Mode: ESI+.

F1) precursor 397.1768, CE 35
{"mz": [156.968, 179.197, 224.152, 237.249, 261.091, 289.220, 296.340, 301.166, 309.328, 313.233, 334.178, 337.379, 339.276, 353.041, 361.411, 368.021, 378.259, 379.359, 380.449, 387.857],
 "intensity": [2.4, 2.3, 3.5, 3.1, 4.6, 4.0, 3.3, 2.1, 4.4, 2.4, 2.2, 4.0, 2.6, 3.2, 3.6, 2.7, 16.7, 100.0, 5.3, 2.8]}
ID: Ion formula probably C22H30KO4+. Another ion of the same compound would help confirm this. Some main peaks are unassigned, so the spectrum may be mixed. Eluted at 4726 s.

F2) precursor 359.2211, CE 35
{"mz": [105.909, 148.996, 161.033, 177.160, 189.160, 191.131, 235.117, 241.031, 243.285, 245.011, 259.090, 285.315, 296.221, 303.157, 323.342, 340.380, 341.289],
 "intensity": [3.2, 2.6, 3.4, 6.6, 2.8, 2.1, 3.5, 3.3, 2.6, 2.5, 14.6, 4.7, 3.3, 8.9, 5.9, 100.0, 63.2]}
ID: The ion is C22H31O4+. This scan alone may not settle the call. Some main peaks are unassigned, so the spectrum may be mixed. Eluted at 4736 s.

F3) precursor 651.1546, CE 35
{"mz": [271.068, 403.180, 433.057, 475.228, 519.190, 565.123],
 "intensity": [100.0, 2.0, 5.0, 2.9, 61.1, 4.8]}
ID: The ion is C29H31O17+. This scan alone may not settle the call. Eluted at 4732 s.

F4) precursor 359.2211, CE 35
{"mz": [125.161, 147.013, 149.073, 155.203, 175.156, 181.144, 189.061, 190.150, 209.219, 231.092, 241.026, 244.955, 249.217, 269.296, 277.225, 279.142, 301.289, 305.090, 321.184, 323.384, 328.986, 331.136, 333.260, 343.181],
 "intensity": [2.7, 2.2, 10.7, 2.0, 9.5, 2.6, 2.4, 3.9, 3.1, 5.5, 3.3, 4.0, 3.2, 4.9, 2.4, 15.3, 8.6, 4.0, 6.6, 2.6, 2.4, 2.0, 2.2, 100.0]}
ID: The ion is C22H31O4+. This scan alone may not settle the call. Some main peaks are unassigned, so the spectrum may be mixed. Eluted at 4729 s.

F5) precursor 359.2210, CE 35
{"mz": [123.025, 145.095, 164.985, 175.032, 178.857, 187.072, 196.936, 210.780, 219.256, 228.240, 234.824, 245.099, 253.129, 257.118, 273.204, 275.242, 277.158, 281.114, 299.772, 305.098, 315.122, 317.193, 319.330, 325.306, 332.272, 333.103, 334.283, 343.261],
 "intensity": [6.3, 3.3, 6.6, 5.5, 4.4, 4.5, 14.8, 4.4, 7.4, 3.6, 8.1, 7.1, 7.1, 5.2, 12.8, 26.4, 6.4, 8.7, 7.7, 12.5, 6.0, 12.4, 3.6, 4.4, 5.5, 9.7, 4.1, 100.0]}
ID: Ion formula probably C22H31O4+. Another ion of the same compound would help confirm this. Some main peaks are unassigned, so the spectrum may be mixed. Eluted at 4730 s.

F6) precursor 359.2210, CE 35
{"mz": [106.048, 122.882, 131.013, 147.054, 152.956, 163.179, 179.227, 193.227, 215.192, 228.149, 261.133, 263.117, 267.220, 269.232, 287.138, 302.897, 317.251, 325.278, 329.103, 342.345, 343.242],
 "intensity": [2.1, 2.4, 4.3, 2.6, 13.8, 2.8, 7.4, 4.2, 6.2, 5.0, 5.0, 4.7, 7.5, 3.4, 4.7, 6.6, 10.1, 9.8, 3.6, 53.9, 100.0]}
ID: The ion is C22H31O4+. This scan alone may not settle the call. Some main peaks are unassigned, so the spectrum may be mixed. Eluted at 4727 s.

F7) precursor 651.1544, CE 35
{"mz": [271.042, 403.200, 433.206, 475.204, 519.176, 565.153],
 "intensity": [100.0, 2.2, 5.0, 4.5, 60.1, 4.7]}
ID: The ion is C29H31O17+. This scan alone may not settle the call. Eluted at 4730 s.

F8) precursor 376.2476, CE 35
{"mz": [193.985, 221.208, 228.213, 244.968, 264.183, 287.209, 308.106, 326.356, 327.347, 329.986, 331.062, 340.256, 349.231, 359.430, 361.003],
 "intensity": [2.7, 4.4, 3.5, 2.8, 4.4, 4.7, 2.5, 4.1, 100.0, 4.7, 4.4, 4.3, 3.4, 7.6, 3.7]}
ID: The ion is C22H34NO4+. Another ion of the same compound would help confirm this. Some main peaks are unassigned, so the spectrum may be mixed. Eluted at 4738 s.

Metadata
Listed for the study as a whole: Petroselinum crispum, blank sample
Instrument: LTQ-FT (Thermo Fisher Scientific)
Run details: treatment: greenhouse grown; organism: Petroselinum crispum; tissue: shoot; cultivar: Paramount
Data set: LC-MS analysis of parsley
